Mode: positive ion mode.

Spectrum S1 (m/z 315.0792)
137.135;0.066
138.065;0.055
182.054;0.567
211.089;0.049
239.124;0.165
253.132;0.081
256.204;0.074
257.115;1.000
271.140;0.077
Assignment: Best ion formula, uncertain: C10H16N2NaO8+. A better scan would help confirm this. Some main peaks are unassigned, so the spectrum may be mixed. RT = 3.2 min

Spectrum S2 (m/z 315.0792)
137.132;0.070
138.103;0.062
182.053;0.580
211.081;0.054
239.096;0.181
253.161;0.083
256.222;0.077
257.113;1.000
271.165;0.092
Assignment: The ion is C10H16N2NaO8+. A better scan would help confirm this. Some main peaks are unassigned, so the spectrum may be mixed. RT = 3.2 min

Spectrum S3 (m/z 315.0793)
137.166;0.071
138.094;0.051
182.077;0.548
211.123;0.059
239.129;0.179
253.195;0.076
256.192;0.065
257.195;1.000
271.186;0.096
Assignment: The ion is C10H16N2NaO8+. A better scan would help confirm this. Some main peaks are unassigned, so the spectrum may be mixed. RT = 3.2 min

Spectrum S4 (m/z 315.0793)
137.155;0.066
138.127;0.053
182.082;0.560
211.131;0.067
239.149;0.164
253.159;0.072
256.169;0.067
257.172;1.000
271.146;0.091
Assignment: The ion is C10H16N2NaO8+. A better scan would help confirm this. Some main peaks are unassigned, so the spectrum may be mixed. RT = 3.3 min

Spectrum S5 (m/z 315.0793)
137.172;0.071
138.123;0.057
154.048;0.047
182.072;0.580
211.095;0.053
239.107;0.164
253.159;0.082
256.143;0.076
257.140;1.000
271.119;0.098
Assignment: The ion is C10H16N2NaO8+. A better scan would help confirm this. Some main peaks are unassigned, so the spectrum may be mixed. RT = 3.3 min

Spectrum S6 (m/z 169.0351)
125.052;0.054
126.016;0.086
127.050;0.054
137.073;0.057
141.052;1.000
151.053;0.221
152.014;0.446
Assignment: The ion is C5H5N4O3+. A better scan would help confirm this. Some main peaks are unassigned, so the spectrum may be mixed. RT = 3.3 min

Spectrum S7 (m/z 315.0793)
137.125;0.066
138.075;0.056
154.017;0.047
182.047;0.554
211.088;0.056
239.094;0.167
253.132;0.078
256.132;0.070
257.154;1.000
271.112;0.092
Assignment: The ion is C10H16N2NaO8+. A better scan would help confirm this. Some main peaks are unassigned, so the spectrum may be mixed. RT = 3.3 min

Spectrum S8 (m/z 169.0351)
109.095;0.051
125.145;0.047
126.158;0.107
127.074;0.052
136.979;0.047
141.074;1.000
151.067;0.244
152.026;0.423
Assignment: The ion is C5H5N4O3+. A better scan would help confirm this. Some main peaks are unassigned, so the spectrum may be mixed. RT = 3.3 min

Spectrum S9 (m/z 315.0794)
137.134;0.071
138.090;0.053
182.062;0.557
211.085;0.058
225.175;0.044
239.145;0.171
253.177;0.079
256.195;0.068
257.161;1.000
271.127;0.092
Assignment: The ion is C10H16N2NaO8+. A better scan would help confirm this. Some main peaks are unassigned, so the spectrum may be mixed. RT = 3.3 min

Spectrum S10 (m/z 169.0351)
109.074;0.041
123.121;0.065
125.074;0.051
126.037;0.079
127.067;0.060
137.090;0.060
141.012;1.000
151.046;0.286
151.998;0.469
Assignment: The ion is C5H5N4O3+. A better scan would help confirm this. Some main peaks are unassigned, so the spectrum may be mixed. RT = 3.3 min

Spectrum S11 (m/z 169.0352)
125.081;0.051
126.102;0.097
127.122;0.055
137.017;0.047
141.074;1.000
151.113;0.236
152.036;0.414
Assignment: The ion is C5H5N4O3+. A better scan would help confirm this. Some main peaks are unassigned, so the spectrum may be mixed. RT = 3.3 min

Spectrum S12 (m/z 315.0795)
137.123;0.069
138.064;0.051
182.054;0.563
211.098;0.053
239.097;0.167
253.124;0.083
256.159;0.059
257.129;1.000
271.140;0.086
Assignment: The ion is C10H16N2NaO8+. A better scan would help confirm this. Some main peaks are unassigned, so the spectrum may be mixed. RT = 3.3 min

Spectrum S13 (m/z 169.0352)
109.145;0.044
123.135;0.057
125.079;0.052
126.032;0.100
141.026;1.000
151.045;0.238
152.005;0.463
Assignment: The ion is C5H5N4O3+. A better scan would help confirm this. Some main peaks are unassigned, so the spectrum may be mixed. RT = 3.3 min

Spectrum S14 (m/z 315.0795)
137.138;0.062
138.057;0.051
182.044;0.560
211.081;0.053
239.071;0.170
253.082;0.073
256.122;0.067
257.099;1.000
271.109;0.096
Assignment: The ion is C10H16N2NaO8+. A better scan would help confirm this. Some main peaks are unassigned, so the spectrum may be mixed. RT = 3.3 min

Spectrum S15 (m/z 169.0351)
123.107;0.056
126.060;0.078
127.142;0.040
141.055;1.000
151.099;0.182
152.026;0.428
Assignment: The ion is C5H5N4O3+. A better scan would help confirm this. Some main peaks are unassigned, so the spectrum may be mixed. RT = 3.4 min

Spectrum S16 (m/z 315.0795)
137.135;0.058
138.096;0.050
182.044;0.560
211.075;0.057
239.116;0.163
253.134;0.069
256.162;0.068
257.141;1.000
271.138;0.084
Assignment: The ion is C10H16N2NaO8+. A better scan would help confirm this. Some main peaks are unassigned, so the spectrum may be mixed. RT = 3.4 min

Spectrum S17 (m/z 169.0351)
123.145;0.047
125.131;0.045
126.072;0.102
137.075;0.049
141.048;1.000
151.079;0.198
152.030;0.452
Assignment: Best ion formula, uncertain: C5H5N4O3+. A better scan would help confirm this. Some main peaks are unassigned, so the spectrum may be mixed. RT = 3.4 min

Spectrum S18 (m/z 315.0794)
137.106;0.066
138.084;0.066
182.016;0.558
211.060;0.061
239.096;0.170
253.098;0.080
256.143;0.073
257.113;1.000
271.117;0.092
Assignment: Best ion formula, uncertain: C10H16N2NaO8+. A better scan would help confirm this. Some main peaks are unassigned, so the spectrum may be mixed. RT = 3.4 min

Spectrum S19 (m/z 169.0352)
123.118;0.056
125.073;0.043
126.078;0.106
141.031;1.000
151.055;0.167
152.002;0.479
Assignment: Best ion formula, uncertain: C5H5N4O3+. A better scan would help confirm this. RT = 3.4 min

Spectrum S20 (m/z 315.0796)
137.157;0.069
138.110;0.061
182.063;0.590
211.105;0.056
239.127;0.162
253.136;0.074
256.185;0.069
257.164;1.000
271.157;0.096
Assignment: Best ion formula, uncertain: C10H16N2NaO8+. A better scan would help confirm this. Some main peaks are unassigned, so the spectrum may be mixed. RT = 3.4 min

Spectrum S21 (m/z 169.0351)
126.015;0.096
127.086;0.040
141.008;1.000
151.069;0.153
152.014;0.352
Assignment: The ion is C5H5N4O3+. A better scan would help confirm this. Some main peaks are unassigned, so the spectrum may be mixed. RT = 3.4 min

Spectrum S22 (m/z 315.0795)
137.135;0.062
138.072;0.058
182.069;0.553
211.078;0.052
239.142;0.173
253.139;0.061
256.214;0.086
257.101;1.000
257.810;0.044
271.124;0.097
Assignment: Best ion formula, uncertain: C10H16N2NaO8+. A better scan would help confirm this. Some main peaks are unassigned, so the spectrum may be mixed. RT = 3.4 min

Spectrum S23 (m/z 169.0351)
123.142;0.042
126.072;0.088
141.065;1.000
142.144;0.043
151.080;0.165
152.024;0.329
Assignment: Best ion formula, uncertain: C5H5N4O3+. A better scan would help confirm this. Some main peaks are unassigned, so the spectrum may be mixed. RT = 3.4 min

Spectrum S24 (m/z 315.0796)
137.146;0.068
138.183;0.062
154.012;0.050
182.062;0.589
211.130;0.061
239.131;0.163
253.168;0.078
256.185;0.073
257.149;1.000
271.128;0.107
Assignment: Best ion formula, uncertain: C10H16N2NaO8+. A better scan would help confirm this. Some main peaks are unassigned, so the spectrum may be mixed. RT = 3.4 min

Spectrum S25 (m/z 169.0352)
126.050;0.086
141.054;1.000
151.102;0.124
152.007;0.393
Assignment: The ion is C5H5N4O3+. A better scan would help confirm this. Some main peaks are unassigned, so the spectrum may be mixed. RT = 3.4 min

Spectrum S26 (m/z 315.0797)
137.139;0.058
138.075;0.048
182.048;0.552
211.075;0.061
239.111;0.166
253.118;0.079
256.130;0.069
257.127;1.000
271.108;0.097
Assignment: Best ion formula, uncertain: C10H16N2NaO8+. A better scan would help confirm this. Some main peaks are unassigned, so the spectrum may be mixed. RT = 3.4 min

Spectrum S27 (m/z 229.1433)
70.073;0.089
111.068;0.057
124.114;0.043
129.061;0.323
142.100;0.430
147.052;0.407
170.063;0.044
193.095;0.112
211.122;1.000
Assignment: Best ion formula, uncertain: C12H21O4+. A better scan would help confirm this. Some main peaks are unassigned, so the spectrum may be mixed. RT = 3.4 min

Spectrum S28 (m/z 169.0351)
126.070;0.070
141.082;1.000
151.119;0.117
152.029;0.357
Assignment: The ion is C5H5N4O3+. A better scan would help confirm this. Some main peaks are unassigned, so the spectrum may be mixed. RT = 3.5 min

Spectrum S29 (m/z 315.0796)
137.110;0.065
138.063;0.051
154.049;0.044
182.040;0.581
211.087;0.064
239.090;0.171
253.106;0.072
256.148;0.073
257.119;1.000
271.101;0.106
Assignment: Best ion formula, uncertain: C10H16N2NaO8+. A better scan would help confirm this. Some main peaks are unassigned, so the spectrum may be mixed. RT = 3.5 min

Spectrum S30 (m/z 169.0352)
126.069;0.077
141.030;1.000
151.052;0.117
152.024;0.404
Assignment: The ion is C5H5N4O3+. A better scan would help confirm this. RT = 3.5 min

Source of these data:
Source: Homo sapiens
Instrument: LTQ Orbitrap Velos (Thermo Scientific)
Material: maternal plasma
Dataset: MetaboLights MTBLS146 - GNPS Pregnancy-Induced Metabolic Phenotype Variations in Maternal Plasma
